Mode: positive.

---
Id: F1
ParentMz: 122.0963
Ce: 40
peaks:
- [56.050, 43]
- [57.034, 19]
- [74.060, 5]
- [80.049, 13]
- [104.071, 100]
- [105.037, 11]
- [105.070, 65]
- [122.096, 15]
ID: The ion is C8H12N+. The spectrum may be mixed. Eluted at 3.3 min.

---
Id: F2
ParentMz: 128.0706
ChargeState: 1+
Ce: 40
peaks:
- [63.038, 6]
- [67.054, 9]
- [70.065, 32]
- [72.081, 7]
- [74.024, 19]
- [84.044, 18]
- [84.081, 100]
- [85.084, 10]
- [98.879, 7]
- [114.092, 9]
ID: Best ion formula, uncertain: C6H10NO2+. Eluted at 3.3 min.
Annotated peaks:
67.054 C5H7+ (loss of CH3NO2)
70.065 C4H8N+ (loss of C2H2O2)
72.081 C4H10N+ (loss of C2O2)
74.024 C2H4NO2+ (loss of C4H6)
84.044 C4H6NO+ (loss of C2H4O)
84.081 C5H10N+ (loss of CO2)

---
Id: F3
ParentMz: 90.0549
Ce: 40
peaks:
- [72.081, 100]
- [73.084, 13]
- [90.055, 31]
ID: The ion is C3H8NO2+. Some main peaks are unassigned, so the spectrum may be mixed. Eluted at 3.4 min.

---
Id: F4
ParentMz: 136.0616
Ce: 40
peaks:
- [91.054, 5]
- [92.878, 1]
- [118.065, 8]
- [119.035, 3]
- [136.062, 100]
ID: The ion is C5H6N5+. Eluted at 3.5 min.

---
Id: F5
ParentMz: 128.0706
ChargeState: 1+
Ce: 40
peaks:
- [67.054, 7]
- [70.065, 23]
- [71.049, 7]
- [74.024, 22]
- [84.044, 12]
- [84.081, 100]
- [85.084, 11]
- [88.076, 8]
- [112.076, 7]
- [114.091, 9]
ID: Best ion formula, uncertain: C6H10NO2+. Eluted at 3.5 min.
Annotated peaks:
67.054 C5H7+ (loss of CH3NO2)
70.065 C4H8N+ (loss of C2H2O2)
71.049 C4H7O+ (loss of C2H3NO)
74.024 C2H4NO2+ (loss of C4H6)
84.044 C4H6NO+ (loss of C2H4O)
84.081 C5H10N+ (loss of CO2)

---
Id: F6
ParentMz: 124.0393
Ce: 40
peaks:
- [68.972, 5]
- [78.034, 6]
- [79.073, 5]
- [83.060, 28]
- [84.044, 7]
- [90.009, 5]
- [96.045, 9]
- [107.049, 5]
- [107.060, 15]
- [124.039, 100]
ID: The ion is C6H6NO2+. This scan alone may not settle the call. The spectrum may be mixed. Eluted at 3.5 min.

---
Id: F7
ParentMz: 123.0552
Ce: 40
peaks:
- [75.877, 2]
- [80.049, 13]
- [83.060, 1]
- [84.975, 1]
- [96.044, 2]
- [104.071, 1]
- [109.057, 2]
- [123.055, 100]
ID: Tentatively Nicotinamide, NC(=O)c1cccnc1 (C6H6N2O, [M+H]+). Eluted at 3.6 min.
Candidates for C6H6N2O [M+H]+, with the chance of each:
0.61 Nicotinamide, NC(=O)c1cccnc1
0.24 Isonicotinamide, NC(=O)c1ccncc1
0.05 5H-imidazo[2,1-b][1,3]oxazine, C1=COc2nccn2C1
0.10 none of these
Annotated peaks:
80.049 C5H6N+ (loss of HNCO)
96.044 C5H6NO+ (loss of HCN)
123.055 C6H7N2O+ precursor

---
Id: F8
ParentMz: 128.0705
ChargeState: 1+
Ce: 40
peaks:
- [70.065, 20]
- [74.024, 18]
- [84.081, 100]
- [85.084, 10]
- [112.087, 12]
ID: C6H10NO2+; most likely C6H9NO2 as [M+H]+. No structure assigned. Eluted at 3.7 min.
Candidates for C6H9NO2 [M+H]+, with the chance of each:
0.06 5-ethenyl-1,3-oxazinan-2-one, C=CC1CNC(=O)OC1
0.04 4-ethenyl-1,3-oxazinan-2-one, C=CC1CCOC(=O)N1
0.90 none of these
Annotated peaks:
70.065 C4H8N+ (loss of C2H2O2)
74.024 C2H4NO2+ (loss of C4H6)
84.081 C5H10N+ (loss of CO2)

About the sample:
Species: Mus musculus
Mass spectrometer: Thermo Q Exactive Orbitrap
Material: T cells
Extract: 80% methanol
Sample: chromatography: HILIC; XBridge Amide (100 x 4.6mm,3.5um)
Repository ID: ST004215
